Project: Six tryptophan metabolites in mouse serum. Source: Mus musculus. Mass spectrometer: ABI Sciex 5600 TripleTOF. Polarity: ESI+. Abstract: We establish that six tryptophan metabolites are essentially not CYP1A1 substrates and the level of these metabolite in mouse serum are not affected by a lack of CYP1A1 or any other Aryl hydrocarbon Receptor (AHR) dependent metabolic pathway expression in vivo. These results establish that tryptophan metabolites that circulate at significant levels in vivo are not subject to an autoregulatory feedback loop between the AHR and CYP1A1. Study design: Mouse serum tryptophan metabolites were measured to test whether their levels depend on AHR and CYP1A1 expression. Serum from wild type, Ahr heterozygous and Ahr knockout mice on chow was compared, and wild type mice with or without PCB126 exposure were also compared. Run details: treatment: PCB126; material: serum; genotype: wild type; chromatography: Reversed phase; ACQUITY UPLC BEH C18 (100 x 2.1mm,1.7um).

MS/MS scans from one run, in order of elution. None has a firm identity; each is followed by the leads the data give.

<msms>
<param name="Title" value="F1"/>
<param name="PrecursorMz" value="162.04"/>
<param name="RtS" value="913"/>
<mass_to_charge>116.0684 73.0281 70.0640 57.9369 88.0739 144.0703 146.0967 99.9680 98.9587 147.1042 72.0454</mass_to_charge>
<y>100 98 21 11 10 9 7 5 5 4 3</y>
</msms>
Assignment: Unassigned.

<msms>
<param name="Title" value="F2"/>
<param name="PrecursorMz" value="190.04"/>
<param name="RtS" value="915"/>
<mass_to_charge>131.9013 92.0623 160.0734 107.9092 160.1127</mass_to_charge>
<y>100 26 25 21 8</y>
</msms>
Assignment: Reads as inorganic or metal-containing ion. A better scan would help confirm this.

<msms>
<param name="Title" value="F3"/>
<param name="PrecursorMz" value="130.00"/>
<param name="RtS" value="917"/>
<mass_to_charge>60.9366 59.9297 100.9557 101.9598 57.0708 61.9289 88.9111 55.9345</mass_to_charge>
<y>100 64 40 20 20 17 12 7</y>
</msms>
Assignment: Reads as inorganic or metal-containing ion.

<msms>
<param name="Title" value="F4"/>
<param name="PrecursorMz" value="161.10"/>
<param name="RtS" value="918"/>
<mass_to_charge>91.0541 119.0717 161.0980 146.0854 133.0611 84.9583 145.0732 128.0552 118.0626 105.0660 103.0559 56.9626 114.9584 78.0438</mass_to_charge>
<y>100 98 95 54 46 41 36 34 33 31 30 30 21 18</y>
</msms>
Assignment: Unassigned.

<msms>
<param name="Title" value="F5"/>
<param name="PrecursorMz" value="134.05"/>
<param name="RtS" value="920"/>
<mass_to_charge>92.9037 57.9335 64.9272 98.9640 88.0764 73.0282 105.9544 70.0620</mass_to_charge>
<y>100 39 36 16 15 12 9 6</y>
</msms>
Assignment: Reads as inorganic or metal-containing ion.

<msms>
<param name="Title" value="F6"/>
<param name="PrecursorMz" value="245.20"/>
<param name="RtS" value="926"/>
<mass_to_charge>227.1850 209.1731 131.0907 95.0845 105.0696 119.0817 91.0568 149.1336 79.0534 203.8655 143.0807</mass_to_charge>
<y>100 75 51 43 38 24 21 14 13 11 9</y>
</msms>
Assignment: Reads as inorganic or metal-containing ion. A better scan would help confirm this. The spectrum may be mixed.

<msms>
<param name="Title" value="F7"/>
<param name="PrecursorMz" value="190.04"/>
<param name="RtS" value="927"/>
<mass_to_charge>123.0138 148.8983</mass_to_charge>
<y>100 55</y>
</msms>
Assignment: Reads as inorganic or metal-containing ion. A better scan would help confirm this.

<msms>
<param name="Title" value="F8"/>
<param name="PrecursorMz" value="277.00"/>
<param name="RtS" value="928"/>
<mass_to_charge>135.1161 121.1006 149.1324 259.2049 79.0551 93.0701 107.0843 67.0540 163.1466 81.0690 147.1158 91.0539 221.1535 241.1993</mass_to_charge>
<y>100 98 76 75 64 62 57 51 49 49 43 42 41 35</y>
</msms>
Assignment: No confident match or formula.

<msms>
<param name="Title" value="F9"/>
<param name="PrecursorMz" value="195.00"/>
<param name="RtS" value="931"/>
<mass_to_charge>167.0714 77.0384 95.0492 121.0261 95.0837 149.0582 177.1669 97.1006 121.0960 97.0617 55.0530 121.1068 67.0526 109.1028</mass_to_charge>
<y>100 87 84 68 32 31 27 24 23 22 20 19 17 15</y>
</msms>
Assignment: No confident match or formula.

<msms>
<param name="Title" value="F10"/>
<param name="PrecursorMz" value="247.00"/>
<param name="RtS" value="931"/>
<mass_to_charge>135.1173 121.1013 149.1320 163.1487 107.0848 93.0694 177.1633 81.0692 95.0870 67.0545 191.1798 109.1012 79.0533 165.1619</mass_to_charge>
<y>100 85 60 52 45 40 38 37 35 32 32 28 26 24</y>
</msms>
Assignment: Reads as inorganic or metal-containing ion. A better scan would help confirm this.

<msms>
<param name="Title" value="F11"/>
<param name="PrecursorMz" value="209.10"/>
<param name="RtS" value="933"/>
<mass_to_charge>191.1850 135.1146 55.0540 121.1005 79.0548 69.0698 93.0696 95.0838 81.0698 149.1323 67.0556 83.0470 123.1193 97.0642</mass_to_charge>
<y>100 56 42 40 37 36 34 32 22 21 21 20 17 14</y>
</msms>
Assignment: Reads as inorganic or metal-containing ion. A better scan would help confirm this.

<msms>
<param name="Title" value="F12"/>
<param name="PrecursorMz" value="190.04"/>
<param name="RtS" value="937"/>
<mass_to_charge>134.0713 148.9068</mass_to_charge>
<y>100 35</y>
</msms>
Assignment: Reads as inorganic or metal-containing ion. A better scan would help confirm this.

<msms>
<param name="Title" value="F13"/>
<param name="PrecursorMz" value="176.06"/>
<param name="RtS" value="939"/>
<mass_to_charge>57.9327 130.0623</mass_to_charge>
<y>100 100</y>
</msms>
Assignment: Reads as inorganic or metal-containing ion. A better scan would help confirm this.

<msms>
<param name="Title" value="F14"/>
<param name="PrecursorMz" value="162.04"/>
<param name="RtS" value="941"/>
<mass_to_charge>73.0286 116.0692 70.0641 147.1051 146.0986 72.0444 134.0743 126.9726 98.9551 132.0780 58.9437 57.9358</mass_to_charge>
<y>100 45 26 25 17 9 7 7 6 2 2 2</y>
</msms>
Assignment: Unassigned.

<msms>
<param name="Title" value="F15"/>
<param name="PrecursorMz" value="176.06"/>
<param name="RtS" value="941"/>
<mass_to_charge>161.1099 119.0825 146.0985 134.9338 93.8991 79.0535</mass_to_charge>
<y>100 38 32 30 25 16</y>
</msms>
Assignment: Reads as inorganic or metal-containing ion. A better scan would help confirm this.
